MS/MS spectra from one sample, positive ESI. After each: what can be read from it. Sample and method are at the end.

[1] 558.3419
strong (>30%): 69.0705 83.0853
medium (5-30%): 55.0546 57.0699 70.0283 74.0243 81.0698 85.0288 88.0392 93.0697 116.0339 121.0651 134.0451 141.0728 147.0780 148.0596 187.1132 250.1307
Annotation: Fragments with one fitting formula: 121.0651 C8H9O+, 116.0339 C4H6NO3+, 93.0697 C7H9+, 88.0392 C3H6NO2+, 85.0288 C4H5O2+, 83.0853 C6H11+, 81.0698 C6H9+, 70.0283 C3H4NO+, 57.0699 C4H9+, 55.0546 C4H7+. Formula: undetermined. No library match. Retention 580 s.

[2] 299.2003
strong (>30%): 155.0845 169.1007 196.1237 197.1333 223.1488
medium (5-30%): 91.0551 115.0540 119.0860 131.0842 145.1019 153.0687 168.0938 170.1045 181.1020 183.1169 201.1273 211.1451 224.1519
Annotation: Ion formula C20H27O2+; adduct and structure open. Estimated probability 1.00. Retention 580 s.
Peak assignments: m/z 91.0551 C7H7+; m/z 115.0540 C9H7+; m/z 119.0860 C9H11+; m/z 145.1019 C11H13+; m/z 168.0938 C13H12+•; m/z 169.1007 C13H13+; m/z 181.1020 C14H13+; m/z 183.1169 C14H15+; m/z 197.1333 C15H17+; m/z 201.1273 C14H17O+; m/z 223.1488 C17H19+

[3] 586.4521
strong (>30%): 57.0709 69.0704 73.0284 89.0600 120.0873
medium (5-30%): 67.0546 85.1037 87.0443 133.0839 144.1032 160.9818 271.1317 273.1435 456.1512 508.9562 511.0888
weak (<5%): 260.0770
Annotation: Tentative composition C29H64NO10+. Estimated probability 0.62. Retention 579 s.
Peak assignments: m/z 57.0709 C4H9+; m/z 67.0546 C5H7+; m/z 69.0704 C5H9+; m/z 73.0284 C3H5O2+; m/z 87.0443 C4H7O2+; m/z 89.0600 C4H9O2+

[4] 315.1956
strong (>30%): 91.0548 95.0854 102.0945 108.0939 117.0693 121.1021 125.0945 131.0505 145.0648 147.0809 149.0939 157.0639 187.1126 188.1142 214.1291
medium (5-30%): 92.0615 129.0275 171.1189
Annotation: Likely formula C20H26O3 ([M+H]+, ion C20H27O3+). Estimated probability 0.86. Retention 579 s.
Peak assignments: m/z 91.0548 C7H7+; m/z 92.0615 C7H8+•; m/z 95.0854 C7H11+; m/z 117.0693 C9H9+; m/z 121.1021 C9H13+; m/z 145.0648 C10H9O+; m/z 147.0809 C10H11O+; m/z 157.0639 C11H9O+; m/z 187.1126 C13H15O+
Structure candidates for C20H26O3 [M+H]+, most likely first: CC(C)c1ccc2c(c1)C(=O)CC1C(C)(C(=O)O)CCCC21C 0.31; none of these 0.69

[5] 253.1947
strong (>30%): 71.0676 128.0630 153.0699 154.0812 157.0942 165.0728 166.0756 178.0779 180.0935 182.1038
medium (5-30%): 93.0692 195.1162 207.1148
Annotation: Tentative composition C19H25+. This scan alone may not settle the call. Much of the strong signal is not assigned to this ion. Retention 584 s.

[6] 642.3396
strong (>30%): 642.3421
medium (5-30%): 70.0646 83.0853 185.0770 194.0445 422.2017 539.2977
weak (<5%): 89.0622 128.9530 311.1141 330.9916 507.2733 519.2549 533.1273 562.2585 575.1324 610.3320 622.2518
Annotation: Tentative composition C37H49NNaO7+. This ion alone may not settle the call. Retention 585 s.

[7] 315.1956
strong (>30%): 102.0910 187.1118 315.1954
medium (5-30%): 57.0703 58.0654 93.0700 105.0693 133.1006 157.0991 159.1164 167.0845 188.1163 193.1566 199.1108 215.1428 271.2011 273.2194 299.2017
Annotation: Tentatively CC(C)c1ccc2c(c1)C(=O)CC1C(C)(C(=O)O)CCCC21C or a related isomer (C20H26O3, [M+H]+). Retention 581 s.

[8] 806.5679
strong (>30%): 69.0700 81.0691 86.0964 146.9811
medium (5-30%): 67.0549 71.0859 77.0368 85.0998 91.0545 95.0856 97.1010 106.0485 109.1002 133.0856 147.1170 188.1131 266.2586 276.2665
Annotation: Probably PC 36:3, C44H82NO8P, as [M+Na]+. This scan alone may not settle the call. Estimated probability 0.75. Retention 577 s.
Peak assignments: m/z 67.0549 C5H7+; m/z 69.0700 C5H9+; m/z 71.0859 C5H11+; m/z 81.0691 C6H9+; m/z 86.0964 C5H12N+; m/z 91.0545 C7H7+; m/z 95.0856 C7H11+; m/z 97.1010 C7H13+; m/z 146.9811 C2H5NaO4P+; m/z 147.1170 C11H15+; m/z 276.2665 C17H35NNa+

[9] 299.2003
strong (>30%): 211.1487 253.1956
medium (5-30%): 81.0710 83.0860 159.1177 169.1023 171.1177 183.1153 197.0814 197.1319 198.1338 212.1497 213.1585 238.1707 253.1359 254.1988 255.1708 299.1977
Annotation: Ion formula C20H27O2+; adduct and structure open. This scan alone may not settle the call. Estimated probability 0.97. Retention 582 s.
Peak assignments: m/z 83.0860 C6H11+; m/z 159.1177 C12H15+; m/z 171.1177 C13H15+; m/z 197.1319 C15H17+; m/z 211.1487 C16H19+; m/z 253.1956 C19H25+; m/z 299.1977 precursor

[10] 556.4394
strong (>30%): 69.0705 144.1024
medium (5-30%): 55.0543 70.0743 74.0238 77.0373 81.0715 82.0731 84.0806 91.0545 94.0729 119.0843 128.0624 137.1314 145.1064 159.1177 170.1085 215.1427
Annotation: Fragments with one fitting formula: 144.1024 C7H14NO2+, 91.0545 C7H7+, 84.0806 C5H10N+, 74.0238 C2H4NO2+, 55.0543 C4H7+. Formula: undetermined. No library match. Retention 579 s.

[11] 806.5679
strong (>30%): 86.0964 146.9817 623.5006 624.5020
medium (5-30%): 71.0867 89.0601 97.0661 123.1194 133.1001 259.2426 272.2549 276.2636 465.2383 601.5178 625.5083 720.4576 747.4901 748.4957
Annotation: A weak lead: PC 36:3, C44H82NO8P, [M+Na]+. Estimated probability 0.65. Retention 581 s.
Peak assignments: m/z 86.0964 C5H12N+; m/z 146.9817 C2H5NaO4P+; m/z 259.2426 C19H31+; m/z 465.2383 C23H39NaO6P+; m/z 720.4576 C38H68NNaO8P+

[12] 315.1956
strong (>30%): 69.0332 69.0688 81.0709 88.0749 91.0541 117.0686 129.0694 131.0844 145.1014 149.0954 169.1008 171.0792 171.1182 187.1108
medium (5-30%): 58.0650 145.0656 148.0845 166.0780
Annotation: Likely formula C20H26O3 ([M+H]+, ion C20H27O3+). Retention 581 s.

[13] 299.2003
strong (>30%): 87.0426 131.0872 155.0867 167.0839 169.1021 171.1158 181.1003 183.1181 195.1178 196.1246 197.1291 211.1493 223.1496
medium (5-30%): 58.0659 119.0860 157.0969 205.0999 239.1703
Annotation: Ion formula C20H27O2+; adduct and structure open. This scan alone may not settle the call. Retention 583 s.

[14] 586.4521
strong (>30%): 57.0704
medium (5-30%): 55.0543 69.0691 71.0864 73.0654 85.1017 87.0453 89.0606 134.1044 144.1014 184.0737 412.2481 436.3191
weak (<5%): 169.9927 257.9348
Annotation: Tentative composition C29H64NO10+. Estimated probability 0.53. Retention 578 s.
Peak assignments: m/z 55.0543 C4H7+; m/z 57.0704 C4H9+; m/z 69.0691 C5H9+; m/z 71.0864 C5H11+; m/z 73.0654 C4H9O+; m/z 85.1017 C6H13+; m/z 89.0606 C4H9O2+
Structure candidates for C29H60O10 [M+NH4]+, most likely first: CCCCCCCCCCCOCCOCCOCCOCCOCCOCCOCCOCCOCCO 0.30; none of these 0.70

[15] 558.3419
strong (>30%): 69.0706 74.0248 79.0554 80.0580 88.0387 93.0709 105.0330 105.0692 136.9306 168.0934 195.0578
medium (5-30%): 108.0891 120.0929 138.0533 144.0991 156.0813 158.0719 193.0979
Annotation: Fragments with one fitting formula: 156.0813 C11H10N+. Formula: undetermined. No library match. Retention 582 s.

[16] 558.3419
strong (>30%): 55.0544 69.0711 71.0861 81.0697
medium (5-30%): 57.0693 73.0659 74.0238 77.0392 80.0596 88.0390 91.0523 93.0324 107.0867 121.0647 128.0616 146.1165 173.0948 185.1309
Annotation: Fragments with one fitting formula: 121.0647 C8H9O+, 88.0390 C3H6NO2+, 81.0697 C6H9+, 74.0238 C2H4NO2+, 55.0544 C4H7+. Formula: undetermined. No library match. Retention 580 s.

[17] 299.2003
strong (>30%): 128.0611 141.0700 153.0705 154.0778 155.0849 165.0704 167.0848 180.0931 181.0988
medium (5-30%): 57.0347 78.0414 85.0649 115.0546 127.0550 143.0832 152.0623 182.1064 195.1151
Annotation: Ion formula C20H27O2+; adduct and structure open. Estimated probability 1.00. Retention 580 s.
Peak assignments: m/z 85.0649 C5H9O+; m/z 115.0546 C9H7+; m/z 127.0550 C10H7+; m/z 141.0700 C11H9+; m/z 152.0623 C12H8+•; m/z 153.0705 C12H9+; m/z 154.0778 C12H10+•; m/z 155.0849 C12H11+; m/z 167.0848 C13H11+; m/z 180.0931 C14H12+•

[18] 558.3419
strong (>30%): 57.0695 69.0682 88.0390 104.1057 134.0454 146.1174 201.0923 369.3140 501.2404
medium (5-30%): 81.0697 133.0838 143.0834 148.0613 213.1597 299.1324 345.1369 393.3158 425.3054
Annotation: Fragments with one fitting formula: 146.1174 C7H16NO2+, 88.0390 C3H6NO2+, 81.0697 C6H9+, 57.0695 C4H9+. Formula: undetermined. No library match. Retention 582 s.

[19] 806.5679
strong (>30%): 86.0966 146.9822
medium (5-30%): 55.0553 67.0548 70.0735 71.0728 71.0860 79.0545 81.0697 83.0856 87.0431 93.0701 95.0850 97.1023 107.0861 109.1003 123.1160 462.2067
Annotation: Likely formula C44H82NO8P ([M+Na]+, ion C44H82NNaO8P+). Likely class: Glycerophospholipids. Estimated probability 0.73. Retention 578 s.
Peak assignments: m/z 67.0548 C5H7+; m/z 71.0860 C5H11+; m/z 79.0545 C6H7+; m/z 81.0697 C6H9+; m/z 83.0856 C6H11+; m/z 86.0966 C5H12N+; m/z 93.0701 C7H9+; m/z 95.0850 C7H11+; m/z 107.0861 C8H11+; m/z 109.1003 C8H13+; m/z 123.1160 C9H15+; m/z 146.9822 C2H5NaO4P+

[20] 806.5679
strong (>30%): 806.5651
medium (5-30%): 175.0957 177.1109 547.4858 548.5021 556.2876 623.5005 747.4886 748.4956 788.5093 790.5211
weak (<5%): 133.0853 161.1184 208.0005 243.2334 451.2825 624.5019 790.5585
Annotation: Tentative composition C44H82NNaO8P+. Retention 581 s.

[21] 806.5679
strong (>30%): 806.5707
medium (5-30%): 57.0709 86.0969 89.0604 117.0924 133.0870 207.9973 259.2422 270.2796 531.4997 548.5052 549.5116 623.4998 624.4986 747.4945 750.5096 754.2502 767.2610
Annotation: A weak lead: PC 36:3, C44H82NO8P, [M+Na]+. Estimated probability 0.58. Retention 584 s.
Peak assignments: m/z 86.0969 C5H12N+; m/z 207.9973 C3H8NNaO6P+; m/z 259.2422 C19H31+; m/z 270.2796 C17H36NO+; m/z 531.4997 C32H67O5+; m/z 548.5052 C35H66NO3+; m/z 747.4945 C41H73NaO8P+; m/z 806.5707 precursor

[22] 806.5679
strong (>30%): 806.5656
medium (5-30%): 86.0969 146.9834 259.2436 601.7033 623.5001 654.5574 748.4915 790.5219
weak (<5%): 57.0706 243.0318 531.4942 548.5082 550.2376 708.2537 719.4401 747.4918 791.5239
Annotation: A weak lead: PC 36:3, C44H82NO8P, [M+Na]+. Retention 578 s.

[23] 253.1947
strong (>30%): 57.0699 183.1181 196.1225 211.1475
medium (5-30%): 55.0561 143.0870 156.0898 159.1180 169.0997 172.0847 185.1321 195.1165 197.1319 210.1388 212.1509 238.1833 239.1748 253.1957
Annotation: Ion formula C19H25+; adduct and structure open. Possibly formed in the source. Retention 582 s.

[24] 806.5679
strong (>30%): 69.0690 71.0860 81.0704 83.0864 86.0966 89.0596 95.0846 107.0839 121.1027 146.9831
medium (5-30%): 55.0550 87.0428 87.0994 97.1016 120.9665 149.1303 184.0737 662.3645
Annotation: Tentative composition C44H82NNaO8P+. Likely class: Glycerophospholipids. This scan alone may not settle the call. Estimated probability 0.79. Retention 584 s.
Peak assignments: m/z 55.0550 C4H7+; m/z 69.0690 C5H9+; m/z 71.0860 C5H11+; m/z 81.0704 C6H9+; m/z 83.0864 C6H11+; m/z 86.0966 C5H12N+; m/z 95.0846 C7H11+; m/z 97.1016 C7H13+

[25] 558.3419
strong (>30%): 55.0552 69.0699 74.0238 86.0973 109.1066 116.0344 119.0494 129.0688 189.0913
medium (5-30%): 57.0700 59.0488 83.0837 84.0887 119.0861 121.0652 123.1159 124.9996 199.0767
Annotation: Fragments with one fitting formula: 121.0652 C8H9O+, 116.0344 C4H6NO3+, 74.0238 C2H4NO2+, 69.0699 C5H9+, 59.0488 C3H7O+, 57.0700 C4H9+. Formula: undetermined. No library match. Retention 582 s.

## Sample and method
Species: Tolypocladium inflatum
Mass spectrometer: 6545 Q-TOF LC/MS
Preparation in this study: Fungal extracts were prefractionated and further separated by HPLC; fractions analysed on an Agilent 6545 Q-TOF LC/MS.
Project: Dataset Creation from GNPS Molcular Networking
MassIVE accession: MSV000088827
